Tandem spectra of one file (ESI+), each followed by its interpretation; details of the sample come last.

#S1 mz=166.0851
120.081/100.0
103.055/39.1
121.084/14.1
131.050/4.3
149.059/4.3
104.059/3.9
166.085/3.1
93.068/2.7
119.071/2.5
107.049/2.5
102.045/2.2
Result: Ion C9H12NO2+, likely [M+H]+ of C9H11NO2; structure open. (p = 0.87). Elutes at 0.8 min.
Candidates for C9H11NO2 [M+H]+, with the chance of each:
  Phenylalanine, NC(Cc1ccccc1)C(=O)O: 29%
  not listed: 71%
Assigned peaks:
  m/z 103.055 C8H7+
  m/z 120.081 C8H10N+
  m/z 131.050 C9H7O+
  m/z 149.059 C9H9O2+
  m/z 166.085 precursor

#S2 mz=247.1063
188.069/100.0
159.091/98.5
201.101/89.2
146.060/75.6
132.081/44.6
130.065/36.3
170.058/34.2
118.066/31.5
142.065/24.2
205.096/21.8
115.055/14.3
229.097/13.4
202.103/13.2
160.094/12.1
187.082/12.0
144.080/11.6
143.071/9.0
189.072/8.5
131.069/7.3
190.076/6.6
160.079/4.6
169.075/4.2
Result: Likely N-Acetyltryptophan, CC(=O)NC(Cc1c[nH]c2ccccc12)C(=O)O (C13H14N2O3, [M+H]+). Class: Carboxylic acids and derivatives. (p = 0.87). Elutes at 4.0 min.
Candidates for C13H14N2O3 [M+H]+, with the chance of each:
  N-Acetyltryptophan, CC(=O)NC(Cc1c[nH]c2ccccc12)C(=O)O: 87%
  not listed: 13%
Assigned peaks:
  m/z 115.055 C9H7+
  m/z 118.066 C8H8N+
  m/z 130.065 C9H8N+ indolylmethyl (quinolinium)
  m/z 132.081 C9H10N+
  m/z 142.065 C10H8N+
  m/z 144.080 C10H10N+
  m/z 146.060 C9H8NO+
  m/z 159.091 C10H11N2+ tryptophan immonium
  m/z 169.075 C11H9N2+
  m/z 170.058 C11H8NO+
  m/z 188.069 C11H10NO2+
  m/z 201.101 C12H13N2O+
  m/z 205.096 C11H13N2O2+
  m/z 229.097 C13H13N2O2+

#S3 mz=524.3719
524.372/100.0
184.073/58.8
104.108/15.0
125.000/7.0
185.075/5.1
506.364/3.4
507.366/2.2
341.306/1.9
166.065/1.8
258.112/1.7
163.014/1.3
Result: Ion formula probably C26H55NO7P+. Class: Glycerophospholipids. A better scan would help confirm this. (p = 0.88). Elutes at 8.5 min.
Assigned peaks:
  m/z 104.108 C5H14NO+
  m/z 506.364 C26H53NO6P+
  m/z 524.372 precursor

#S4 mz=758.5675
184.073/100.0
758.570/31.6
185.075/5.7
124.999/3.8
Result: Probably PC 34:2, C42H80NO8P, as [M+H]+. A better scan would help confirm this. (p = 0.84). Elutes at 9.6 min.

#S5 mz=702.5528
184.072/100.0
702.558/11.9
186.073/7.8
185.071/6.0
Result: Probably SM 34:2;O2, C39H77N2O6P, as [M+H]+. What was isolated is the M+1 isotope of that ion. (p = 0.75). Elutes at 11.4 min.

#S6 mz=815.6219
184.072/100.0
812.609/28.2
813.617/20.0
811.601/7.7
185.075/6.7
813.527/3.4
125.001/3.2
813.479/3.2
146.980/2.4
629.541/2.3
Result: Ion formula probably C45H88N2O8P+. Elutes at 11.6 min.

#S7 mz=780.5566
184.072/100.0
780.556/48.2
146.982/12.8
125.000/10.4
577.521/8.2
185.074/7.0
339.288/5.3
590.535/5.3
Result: Ion C44H79NO8P+, likely [M+H]+ of C44H78NO8P; structure open. Class: Glycerophospholipids. (p = 0.95). Elutes at 13.5 min.
Assigned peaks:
  m/z 339.288 C21H39O3+
  m/z 577.521 C37H69O4+
  m/z 780.556 precursor

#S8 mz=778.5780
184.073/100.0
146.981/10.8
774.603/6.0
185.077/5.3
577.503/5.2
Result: Ion formula probably C45H81NO7P+. Elutes at 13.6 min.

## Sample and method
Species: Homo sapiens
Mass spectrometer: maXis
Extract: ethyl acetate:methanol:water 2:2:1
Material: lung tissue
Clinical group: cystic fibrosis
Dataset: Cystic Fibrosis Human lung tissue
